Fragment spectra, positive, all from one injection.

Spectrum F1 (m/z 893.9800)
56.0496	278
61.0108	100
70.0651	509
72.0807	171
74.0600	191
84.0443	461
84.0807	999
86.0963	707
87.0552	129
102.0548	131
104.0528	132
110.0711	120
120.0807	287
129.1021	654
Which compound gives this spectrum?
By mass alone: 129.1021 C6H13N2O+, 120.0807 C8H10N+, 110.0711 C5H8N3+, 102.0548 C4H8NO2+, 87.0552 C3H7N2O+, 86.0963 C5H12N+, 84.0807 C5H10N+, 84.0443 C4H6NO+, 74.0600 C3H8NO+, 72.0807 C4H10N+, 70.0651 C4H8N+, 56.0496 C3H6N+. Often a marker: 120.0807 (phenylalanine immonium), 86.0963 (leucine or isoleucine immonium), 84.0807 (lysine or pipecolate immonium); isomers are possible. Formula: undetermined. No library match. Observed at 5.8 min.

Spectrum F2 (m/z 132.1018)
69.0698	36
72.0443	142	C3H6NO+
86.0963	999	C5H12N+
88.0041	58
89.0018	34
97.0094	90
98.0071	35
115.9640	21
132.1020	24	C6H14NO2+ (precursor)
Identity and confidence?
Tentatively Leucine, CC(C)CC(N)C(=O)O or a related isomer (C6H13NO2, [M+H]+). Likely class: Carboxylic acids and derivatives. Observed at 5.9 min.
Candidates for C6H13NO2 [M+H]+, with the chance of each: Leucine, CC(C)CC(N)C(=O)O 0.68 | Isoleucine, CCC(C)C(N)C(=O)O 0.04 | something else 0.28

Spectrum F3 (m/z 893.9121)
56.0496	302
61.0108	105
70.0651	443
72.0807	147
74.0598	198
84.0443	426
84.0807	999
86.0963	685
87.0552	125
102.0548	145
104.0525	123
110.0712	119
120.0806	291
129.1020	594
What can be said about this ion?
By mass alone: 129.1020 C6H13N2O+, 120.0806 C8H10N+, 110.0712 C5H8N3+, 102.0548 C4H8NO2+, 87.0552 C3H7N2O+, 86.0963 C5H12N+, 84.0807 C5H10N+, 84.0443 C4H6NO+, 74.0598 C3H8NO+, 72.0807 C4H10N+, 70.0651 C4H8N+, 56.0496 C3H6N+. Often a marker: 120.0806 (phenylalanine immonium), 86.0963 (leucine or isoleucine immonium), 84.0807 (lysine or pipecolate immonium); isomers are possible. Formula: undetermined. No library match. Observed at 5.9 min.

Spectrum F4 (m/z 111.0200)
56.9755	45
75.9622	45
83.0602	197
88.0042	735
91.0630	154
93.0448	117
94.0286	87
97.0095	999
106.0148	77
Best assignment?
Formula: undetermined. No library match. Observed at 5.9 min.

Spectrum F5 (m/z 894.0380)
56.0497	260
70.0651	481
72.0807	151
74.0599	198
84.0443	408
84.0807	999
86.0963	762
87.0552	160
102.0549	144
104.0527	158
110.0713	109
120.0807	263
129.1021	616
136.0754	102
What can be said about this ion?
By mass alone: 136.0754 C8H10NO+, 129.1021 C6H13N2O+, 120.0807 C8H10N+, 110.0713 C5H8N3+, 102.0549 C4H8NO2+, 87.0552 C3H7N2O+, 86.0963 C5H12N+, 84.0807 C5H10N+, 84.0443 C4H6NO+, 74.0599 C3H8NO+, 72.0807 C4H10N+, 70.0651 C4H8N+, 56.0497 C3H6N+. Often a marker: 120.0807 (phenylalanine immonium), 86.0963 (leucine or isoleucine immonium), 84.0807 (lysine or pipecolate immonium); isomers are possible. Formula: undetermined. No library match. Observed at 5.9 min.

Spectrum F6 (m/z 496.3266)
81.0697	128	C6H9+
93.0698	122	C7H9+
105.0697	129	C8H9+
107.0855	229	C8H11+
119.0853	130	C9H11+
143.0854	142	C11H11+
145.1011	204	C11H13+
159.1167	151	C12H15+
253.1945	271	C19H25+
281.2258	264
381.2789	327	C26H37O2+
425.2676	999	C27H37O4+
443.2782	409	C27H39O5+
496.3261	234	C27H46NO7+ (precursor)
What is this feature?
Ion C27H46NO7+, likely [M+NH4]+ of C27H42O7; structure open. Likely class: Steroids and steroid derivatives. Observed at 5.9 min.
Candidates for C27H42O7 [M+NH4]+, with the chance of each: CC(CC=CC(C(=O)O)C(=O)O)C1CCC2C3C(O)CC4CC(O)CCC4(C)C3CC(O)C12C (in silico) 0.18 | something else 0.82

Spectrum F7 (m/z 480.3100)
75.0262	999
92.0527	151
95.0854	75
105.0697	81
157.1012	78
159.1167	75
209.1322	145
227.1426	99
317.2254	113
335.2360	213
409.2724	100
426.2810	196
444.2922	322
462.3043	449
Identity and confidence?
By mass alone: 159.1167 C12H15+, 157.1012 C12H13+, 105.0697 C8H9+, 95.0854 C7H11+. Formula: undetermined. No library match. Observed at 6.0 min.

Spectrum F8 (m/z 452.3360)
50.0409	62
105.0698	60	C8H9+
123.9854	70
233.9097	70
353.2464	159	C24H33O2+
371.2582	236	C24H35O3+
452.3365	999	C26H46NO5+ (precursor)
What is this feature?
Ion formula probably C26H46NO5+. Likely class: Steroids and steroid derivatives. Observed at 6.0 min.
Candidates for C26H42O5 [M+NH4]+, with the chance of each: CCOC(=O)CCC(C)C1CCC2C3C(=O)CC4CC(O)CCC4(C)C3CC(O)C12C 0.38 | CCOC(=O)CCC(C)C1CCC2C3C(O)CC4CC(O)CCC4(C)C3CC(=O)C12C (in silico) 0.04 | CCOC1CCC(C)(C2CCC3(C)C(C(C)CCC(=O)O)CCC3C2CC=O)C(=O)C1 0.03 | something else 0.55

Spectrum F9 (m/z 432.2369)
69.0334	80	C4H5O+
83.0490	27
85.0283	21
93.0698	118	C7H9+
105.0698	999	C8H9+
111.0439	25
119.0494	29
121.0647	269	C8H9O+
129.0546	36
147.0656	47	C6H11O4+
267.1222	45	C14H19O5+
387.1791	45	C22H27O6+
Which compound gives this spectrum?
Ion formula probably C24H34NO6+. Observed at 6.0 min.

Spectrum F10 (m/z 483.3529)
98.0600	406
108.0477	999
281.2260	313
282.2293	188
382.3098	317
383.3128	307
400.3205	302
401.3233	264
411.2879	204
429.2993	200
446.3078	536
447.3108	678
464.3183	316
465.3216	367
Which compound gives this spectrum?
By mass alone: 98.0600 C5H8NO+. Formula: undetermined. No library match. Observed at 6.0 min.

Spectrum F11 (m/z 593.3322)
96.0807	22
120.0807	40	C8H10N+
121.0882	23
124.0756	208	C7H10NO+
136.0755	43	C8H10NO+
138.0911	54	C8H12NO+
164.0709	54	C9H10NO2+
180.1016	999	C10H14NO2+
303.1698	628	C17H23N2O3+
343.1644	48	C19H23N2O4+
344.1723	46
468.2482	94	C26H34N3O5+
Best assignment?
[M+H]+ of C33H44N4O6, probably Urobilinogen, CCC1=C(C)C(Cc2[nH]c(Cc3[nH]c(CC4NC(=O)C(C)=C4CC)c(C)c3CCC(=O)O)c(CCC(=O)O)c2C)NC1=O. Likely class: Tetrapyrroles and derivatives. Observed at 6.0 min.
Candidates for C33H44N4O6 [M+H]+, with the chance of each: Urobilinogen, CCC1=C(C)C(Cc2[nH]c(Cc3[nH]c(CC4NC(=O)C(C)=C4CC)c(C)c3CCC(=O)O)c(CCC(=O)O)c2C)NC1=O 0.71 | CCC1=C(C)C(Cc2[nH]c(Cc3[nH]c(CC4NC(=O)C(CC)=C4C)c(C)c3CCC(=O)O)c(CCC(=O)O)c2C)NC1=O 0.06 | something else 0.23

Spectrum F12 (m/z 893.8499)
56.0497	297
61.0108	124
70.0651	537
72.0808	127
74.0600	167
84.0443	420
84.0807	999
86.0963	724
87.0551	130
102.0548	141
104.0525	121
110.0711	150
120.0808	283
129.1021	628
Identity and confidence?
By mass alone: 129.1021 C6H13N2O+, 120.0808 C8H10N+, 110.0711 C5H8N3+, 102.0548 C4H8NO2+, 87.0551 C3H7N2O+, 86.0963 C5H12N+, 84.0807 C5H10N+, 84.0443 C4H6NO+, 74.0600 C3H8NO+, 72.0808 C4H10N+, 70.0651 C4H8N+, 56.0497 C3H6N+. Often a marker: 120.0808 (phenylalanine immonium), 86.0963 (leucine or isoleucine immonium), 84.0807 (lysine or pipecolate immonium); isomers are possible. Formula: undetermined. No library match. Observed at 6.1 min.

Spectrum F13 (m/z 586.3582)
81.0697	180	C6H9+
91.0703	121
93.0698	184	C7H9+
95.0853	180	C7H11+
107.0854	149	C8H11+
109.1009	138	C8H13+
133.1012	108	C10H13+
147.1170	157	C11H15+
149.1325	119	C11H17+
211.1478	136	C16H19+
339.2681	117
357.2782	428	C24H37O2+
515.3001	999	C30H43O7+
533.3098	199	C30H45O8+
Identity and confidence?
Tentatively chenodeoxycholoyl-24-O-(beta-glucuronate), CC(CCC(=O)OC1OC(C(=O)O)C(O)C(O)C1O)C1CCC2C3C(O)CC4CC(O)CCC4(C)C3CCC12C or a related isomer (C30H48O10, [M+NH4]+). Observed at 6.1 min.
Candidates for C30H48O10 [M+NH4]+, with the chance of each: chenodeoxycholoyl-24-O-(beta-glucuronate), CC(CCC(=O)OC1OC(C(=O)O)C(O)C(O)C1O)C1CCC2C3C(O)CC4CC(O)CCC4(C)C3CCC12C 0.21 | hyodeoxycholate 6-O-(beta-glucuronate), CC(CCC(=O)O)C1CCC2C3CC(OC4OC(C(=O)O)C(O)C(O)C4O)C4CC(O)CCC4(C)C3CCC12C 0.13 | hyodeoxycholoyl-24-O-(beta-glucuronate), CC(CCC(=O)OC1OC(C(=O)O)C(O)C(O)C1O)C1CCC2C3CC(O)C4CC(O)CCC4(C)C3CCC12C 0.08 | deoxycholoyl-24-O-(beta-glucuronate), CC(CCC(=O)OC1OC(C(=O)O)C(O)C(O)C1O)C1CCC2C3CCC4CC(O)CCC4(C)C3CC(O)C12C 0.08 | CC(CCC(=O)O)C1CCC2C3C(O)CC4CC(OC5OC(C(=O)O)C(O)C(O)C5O)CCC4(C)C3CCC12C 0.06 | something else 0.44

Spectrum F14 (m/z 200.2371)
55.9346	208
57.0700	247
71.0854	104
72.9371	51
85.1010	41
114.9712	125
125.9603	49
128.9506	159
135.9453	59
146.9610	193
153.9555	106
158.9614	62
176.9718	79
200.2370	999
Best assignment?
The ion is C13H30N+. Observed at 6.1 min.

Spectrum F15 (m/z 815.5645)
81.0699	99	C6H9+
105.0700	122	C8H9+
119.0854	143	C9H11+
145.1009	118	C11H13+
159.1168	149	C12H15+
199.1480	96	C15H19+
213.1635	102	C16H21+
239.1789	122	C18H23+
253.1943	142	C19H25+
254.2025	188	C19H26+•
353.2459	167	C24H33O2+
355.2621	999	C24H35O2+
371.2586	98	C24H35O3+
373.2728	729	C24H37O3+
Identity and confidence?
Ion formula probably C48H79O10+. This ion alone may not settle the call. Observed at 6.1 min.

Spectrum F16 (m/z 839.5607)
84.0809	25
86.0966	25
159.1169	24
355.2622	46	C24H35O2+
356.2659	126
357.2690	133
358.2721	90
359.2771	28
373.2748	26
374.2757	79
375.2790	107
376.2814	76
428.3273	34
431.2759	999	C24H40NaO5+
Best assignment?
Ion formula probably C48H80NaO10+. Likely class: Steroids and steroid derivatives. Observed at 6.1 min.

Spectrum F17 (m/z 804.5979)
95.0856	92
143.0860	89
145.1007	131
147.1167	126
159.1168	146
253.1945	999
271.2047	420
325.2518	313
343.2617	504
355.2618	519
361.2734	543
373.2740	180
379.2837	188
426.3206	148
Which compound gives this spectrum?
By mass alone: 159.1168 C12H15+, 147.1167 C11H15+, 145.1007 C11H13+, 95.0856 C7H11+. Formula: undetermined. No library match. Observed at 6.1 min.

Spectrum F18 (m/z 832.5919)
91.0697	179
105.0698	83	C8H9+
145.1015	137	C11H13+
159.1165	77	C12H15+
199.1470	87	C15H19+
213.1637	97	C16H21+
253.1947	104	C19H25+
353.2473	138	C24H33O2+
355.2622	999	C24H35O2+
371.2572	122	C24H35O3+
373.2722	789	C24H37O3+
424.3077	79
426.3186	195
831.0007	79
Which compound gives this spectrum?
Ion C48H82NO10+, likely [M+NH4]+ of C48H78O10; structure open. This scan alone may not settle the call. Observed at 6.1 min.

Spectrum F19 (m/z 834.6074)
81.0697	60	C6H9+
95.0855	68	C7H11+
105.0698	70	C8H9+
107.0854	83	C8H11+
119.0855	78	C9H11+
145.1010	81	C11H13+
159.1168	87	C12H15+
199.1481	63	C15H19+
213.1634	106	C16H21+
245.1533	63	C16H21O2+
355.2623	999	C24H35O2+
373.2728	568	C24H37O3+
391.2841	64	C24H39O4+
426.3202	204	C24H44NO5+
Which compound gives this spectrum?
[2M+NH4]+ of C24H40O5; best candidate, uncertain: cholic acid, CC(CCC(=O)O)C1CCC2C3C(O)CC4CC(O)CCC4(C)C3CC(O)C12C. Likely class: Steroids and steroid derivatives. This ion alone may not settle the call. Observed at 6.1 min.

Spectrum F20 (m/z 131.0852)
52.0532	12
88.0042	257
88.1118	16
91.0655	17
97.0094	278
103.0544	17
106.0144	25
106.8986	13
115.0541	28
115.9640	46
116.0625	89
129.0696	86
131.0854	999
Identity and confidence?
The ion is C10H11+. May be an in-source fragment. Observed at 6.1 min.

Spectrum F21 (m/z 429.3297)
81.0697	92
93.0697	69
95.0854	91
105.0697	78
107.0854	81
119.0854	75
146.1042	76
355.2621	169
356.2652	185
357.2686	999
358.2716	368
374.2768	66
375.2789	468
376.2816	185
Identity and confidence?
By mass alone: 119.0854 C9H11+, 107.0854 C8H11+, 105.0697 C8H9+, 95.0854 C7H11+, 93.0697 C7H9+, 81.0697 C6H9+. Formula: undetermined. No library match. Observed at 6.1 min.

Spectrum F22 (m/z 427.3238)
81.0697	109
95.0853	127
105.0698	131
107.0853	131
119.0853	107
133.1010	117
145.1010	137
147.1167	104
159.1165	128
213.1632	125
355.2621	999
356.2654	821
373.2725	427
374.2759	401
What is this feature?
[M+NH4]+ of C24H40O5; best candidate, uncertain: cholic acid, CC(CCC(=O)O)C1CCC2C3C(O)CC4CC(O)CCC4(C)C3CC(O)C12C. The selected precursor is its M+1 isotope peak. Observed at 6.1 min.

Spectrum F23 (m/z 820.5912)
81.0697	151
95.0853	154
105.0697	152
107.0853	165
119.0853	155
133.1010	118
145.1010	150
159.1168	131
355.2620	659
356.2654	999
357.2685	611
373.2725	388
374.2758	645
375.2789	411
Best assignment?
By mass alone: 159.1168 C12H15+, 145.1010 C11H13+, 133.1010 C10H13+, 119.0853 C9H11+, 107.0853 C8H11+, 105.0697 C8H9+, 95.0853 C7H11+, 81.0697 C6H9+. Formula: undetermined. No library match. Observed at 6.1 min.

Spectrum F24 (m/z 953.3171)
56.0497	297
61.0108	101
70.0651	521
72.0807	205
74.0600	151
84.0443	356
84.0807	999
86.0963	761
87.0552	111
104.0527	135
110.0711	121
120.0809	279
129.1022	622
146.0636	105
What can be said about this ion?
By mass alone: 129.1022 C6H13N2O+, 120.0809 C8H10N+, 110.0711 C5H8N3+, 87.0552 C3H7N2O+, 86.0963 C5H12N+, 84.0807 C5H10N+, 84.0443 C4H6NO+, 74.0600 C3H8NO+, 72.0807 C4H10N+, 70.0651 C4H8N+, 56.0497 C3H6N+. Often a marker: 120.0809 (phenylalanine immonium), 86.0963 (leucine or isoleucine immonium), 84.0807 (lysine or pipecolate immonium); isomers are possible. Formula: undetermined. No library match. Observed at 6.2 min.

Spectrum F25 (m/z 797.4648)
81.0698	340	C6H9+
85.0283	450	C4H5O2+
95.0127	307	C5H3O2+
95.0854	746	C7H11+
107.0854	470	C8H11+
109.1011	606	C8H13+
119.0855	346	C9H11+
121.1010	332	C9H13+
133.1010	346	C10H13+
141.0181	999	C6H5O4+
163.0601	295	C6H11O5+
203.1791	361	C15H23+
423.3611	963	C30H47O+
441.3719	710	C30H49O2+
What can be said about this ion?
Tentatively Soyasaponin III, CC1(C)CC(O)C2(C)CCC3(C)C(=CCC4C5(C)CCC(OC6OC(C(=O)O)C(O)C(O)C6OC6OC(CO)C(O)C(O)C6O)C(C)(CO)C5CCC43C)C2C1 or a related isomer (C42H68O14, [M+H]+). Observed at 6.2 min.
Candidates for C42H68O14 [M+H]+, with the chance of each: Soyasaponin III, CC1(C)CC(O)C2(C)CCC3(C)C(=CCC4C5(C)CCC(OC6OC(C(=O)O)C(O)C(O)C6OC6OC(CO)C(O)C(O)C6O)C(C)(CO)C5CCC43C)C2C1 0.29 | something else 0.71

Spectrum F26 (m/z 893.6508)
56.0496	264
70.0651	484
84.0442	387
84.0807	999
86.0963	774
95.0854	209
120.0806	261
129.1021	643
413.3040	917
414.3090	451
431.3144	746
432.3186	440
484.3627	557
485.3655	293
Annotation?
By mass alone: 129.1021 C6H13N2O+, 120.0806 C8H10N+, 95.0854 C7H11+, 86.0963 C5H12N+, 84.0807 C5H10N+, 84.0442 C4H6NO+, 70.0651 C4H8N+, 56.0496 C3H6N+. Often a marker: 120.0806 (phenylalanine immonium), 86.0963 (leucine or isoleucine immonium), 84.0807 (lysine or pipecolate immonium); isomers are possible. Formula: undetermined. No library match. Observed at 6.2 min.

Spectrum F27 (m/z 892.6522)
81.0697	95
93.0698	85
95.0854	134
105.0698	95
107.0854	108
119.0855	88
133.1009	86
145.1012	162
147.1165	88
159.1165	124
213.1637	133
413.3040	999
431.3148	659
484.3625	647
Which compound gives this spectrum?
By mass alone: 159.1165 C12H15+, 147.1165 C11H15+, 145.1012 C11H13+, 133.1009 C10H13+, 119.0855 C9H11+, 107.0854 C8H11+, 105.0698 C8H9+, 95.0854 C7H11+, 93.0698 C7H9+, 81.0697 C6H9+. Formula: undetermined. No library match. Observed at 6.2 min.

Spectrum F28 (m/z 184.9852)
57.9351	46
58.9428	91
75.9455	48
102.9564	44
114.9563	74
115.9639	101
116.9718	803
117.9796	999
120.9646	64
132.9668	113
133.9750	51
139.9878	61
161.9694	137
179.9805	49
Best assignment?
Likely inorganic or metal-containing ion. Observed at 6.2 min.

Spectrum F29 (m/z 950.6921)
70.0651	113	C4H8N+
84.0807	113	C5H10N+
86.0963	98	C5H12N+
95.0854	128	C7H11+
105.0697	101	C8H9+
145.1011	189	C11H13+
147.1168	103	C11H15+
159.1163	176	C12H15+
171.1167	95	C13H15+
199.1482	104	C15H19+
213.1635	121	C16H21+
413.3037	999	C27H41O3+
431.3143	660	C27H43O4+
484.3634	660	C27H50NO6+
Which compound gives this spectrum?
Tentatively CC(CCCC(CO)C(=O)O)C1CCC2C3C(O)CC4CC(O)CCC4(C)C3CC(O)C12C or a related isomer (C27H46O6, [2M+NH4]+). Likely class: Steroids and steroid derivatives. This ion alone may not settle the call. Observed at 6.2 min.

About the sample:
Organism or sample type: Mus musculus
Mass spectrometer: Q Exactive
Sample: material: ileum; extract: 70% methanol
Project: BAAT knockout mouse metabolome
